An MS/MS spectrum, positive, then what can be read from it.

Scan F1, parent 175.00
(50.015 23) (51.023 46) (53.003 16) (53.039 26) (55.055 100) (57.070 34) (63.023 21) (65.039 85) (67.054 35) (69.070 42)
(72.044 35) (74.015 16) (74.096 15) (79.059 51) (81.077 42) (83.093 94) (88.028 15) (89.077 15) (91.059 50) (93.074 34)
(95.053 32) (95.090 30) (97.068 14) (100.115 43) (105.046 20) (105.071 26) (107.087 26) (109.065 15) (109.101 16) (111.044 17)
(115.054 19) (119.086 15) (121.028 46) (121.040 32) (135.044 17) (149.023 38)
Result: Reads as inorganic or metal-containing ion. This scan alone may not settle the call. Elutes at 234 s.

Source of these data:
Study organism: Air samples (PM2.5)
Instrument: Q Exactive HF-X
Material: PM2.5 air particulate
Extract: water (water-soluble organic compounds)
Dataset: MCOH LC-Orbitrap HRMS ESI+ WSOC Dataset
MassIVE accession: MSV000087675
